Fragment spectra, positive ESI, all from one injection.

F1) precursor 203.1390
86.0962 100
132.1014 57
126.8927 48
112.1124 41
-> Likely formula C9H18N2O3 ([M+H]+, ion C9H19N2O3+). Class: Carboxylic acids and derivatives. Confidence 0.79. RT = 16.5 min CE 50.
Assigned peaks: m/z 86.0962 C5H12N+; m/z 112.1124 C7H14N+ (loss of C2H5NO3); m/z 132.1014 C6H14NO2+ (loss of C3H5NO)
Candidates for C9H18N2O3 [M+H]+, with the chance of each: Ala-Ile, CCC(C)C(NC(=O)C(C)N)C(=O)O 0.29; Ala-Leu, CC(C)CC(NC(=O)C(C)N)C(=O)O 0.06; not listed 0.65

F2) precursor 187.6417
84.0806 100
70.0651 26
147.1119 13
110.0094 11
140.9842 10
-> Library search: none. No confident formula. RT = 16.5 min CE 50.

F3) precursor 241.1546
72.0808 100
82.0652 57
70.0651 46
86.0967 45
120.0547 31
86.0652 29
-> Likely formula C12H20N2O3 ([M+H]+, ion C12H21N2O3+). Class: Carboxylic acids and derivatives. Confidence 0.87. RT = 16.5 min CE 50.
Assigned peaks: m/z 70.0651 C4H8N+; m/z 72.0808 C4H10N+; m/z 82.0652 C5H8N+; m/z 86.0967 C5H12N+

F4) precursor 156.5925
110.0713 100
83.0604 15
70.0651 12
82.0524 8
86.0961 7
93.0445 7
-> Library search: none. No confident formula. RT = 16.5 min CE 50.

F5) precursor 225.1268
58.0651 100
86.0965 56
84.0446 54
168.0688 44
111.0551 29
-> Ion formula C8H21N2O3S+; adduct and structure open. Class: Organic sulfonic acids and derivatives. A better scan would help confirm this. Confidence 0.98. The spectrum may be mixed. RT = 16.5 min CE 50.
Assigned peaks: m/z 58.0651 C3H8N+; m/z 84.0446 C4H6NO+; m/z 86.0965 C5H12N+; m/z 111.0551 C5H7N2O+; m/z 168.0688 C5H14NO3S+ (loss of C3H7N)
Candidates for C8H21N2O3S [M]+, with the chance of each: 3-aminopropyl-dimethyl-(3-sulfopropyl)azanium, C[N+](C)(CCCN)CCCS(=O)(=O)O 0.30; not listed 0.70

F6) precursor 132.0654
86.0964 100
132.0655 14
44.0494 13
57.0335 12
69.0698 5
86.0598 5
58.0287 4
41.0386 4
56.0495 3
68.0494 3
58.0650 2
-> Ion formula C5H10NO3+; adduct and structure open. Some main peaks are unassigned, so the spectrum may be mixed. The spectrum may be mixed. RT = 16.5 min CE 50.

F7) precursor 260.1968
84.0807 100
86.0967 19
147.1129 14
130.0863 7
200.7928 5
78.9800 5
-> [M+H]+ of C12H25N3O3; a weak lead is H-Lys-Leu-OH, CC(C)CC(NC(=O)C(N)CCCCN)C(=O)O or something close to it. Class: Carboxylic acids and derivatives. Confidence 0.55. RT = 16.5 min CE 50.
Assigned peaks: m/z 84.0807 C5H10N+; m/z 86.0967 C5H12N+; m/z 130.0863 C6H12NO2+; m/z 147.1129 C6H15N2O2+
Candidates for C12H25N3O3 [M+H]+, with the chance of each: H-Lys-Leu-OH, CC(C)CC(NC(=O)C(N)CCCCN)C(=O)O 0.55; Lysyl-Isoleucine, CCC(C)C(NC(=O)C(N)CCCCN)C(=O)O 0.04; not listed 0.41

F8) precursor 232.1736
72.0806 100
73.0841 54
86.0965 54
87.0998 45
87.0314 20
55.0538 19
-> [M+H]+ of C11H22N2O3; a weak lead is ValylIsoleucine, CCC(C)C(NC(=O)C(N)C(C)C)C(=O)O or something close to it. Class: Carboxylic acids and derivatives. The selected precursor is its M+1 isotope peak. Confidence 0.51. RT = 16.5 min CE 50.

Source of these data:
Sample origin: Escherichia coli
Acquired on: Thermo Orbitrap Exploris 240
Dose: 4x MIC
Time: 4 h
Material: culture supernatant
Strain: clinical isolate
Dataset: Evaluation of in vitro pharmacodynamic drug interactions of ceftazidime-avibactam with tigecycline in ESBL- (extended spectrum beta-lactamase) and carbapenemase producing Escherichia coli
